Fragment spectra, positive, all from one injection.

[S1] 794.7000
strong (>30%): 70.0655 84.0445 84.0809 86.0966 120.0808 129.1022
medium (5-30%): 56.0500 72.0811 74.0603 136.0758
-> Low-mass fragments fit 136.0758 C8H10NO+, 129.1022 C6H13N2O+, 120.0808 C8H10N+, 86.0966 C5H12N+, 84.0809 C5H10N+, 84.0445 C4H6NO+, 74.0603 C3H8NO+, 72.0811 C4H10N+, 70.0655 C4H8N+, 56.0500 C3H6N+. Retention time: 293 s.

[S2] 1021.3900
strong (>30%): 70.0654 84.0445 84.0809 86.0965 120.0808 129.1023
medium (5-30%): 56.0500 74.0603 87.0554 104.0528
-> Low-mass fragments fit 129.1023 C6H13N2O+, 120.0808 C8H10N+, 87.0554 C3H7N2O+, 86.0965 C5H12N+, 84.0809 C5H10N+, 84.0445 C4H6NO+, 74.0603 C3H8NO+, 70.0654 C4H8N+, 56.0500 C3H6N+. Retention time: 289 s.

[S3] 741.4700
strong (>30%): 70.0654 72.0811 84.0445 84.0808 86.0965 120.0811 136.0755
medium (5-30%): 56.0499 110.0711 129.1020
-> Low-mass fragments fit 136.0755 C8H10NO+, 129.1020 C6H13N2O+, 120.0811 C8H10N+, 110.0711 C5H8N3+, 86.0965 C5H12N+, 84.0808 C5H10N+, 84.0445 C4H6NO+, 72.0811 C4H10N+, 70.0654 C4H8N+, 56.0499 C3H6N+. Retention time: 296 s.

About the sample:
Species: Mus musculus
MS platform: Q Exactive
Preparation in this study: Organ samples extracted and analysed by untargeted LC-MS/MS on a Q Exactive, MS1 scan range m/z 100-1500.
Sex: female
Project: ABX 3D Mouse Plates 22-28
Tags: 3DMouse
MassIVE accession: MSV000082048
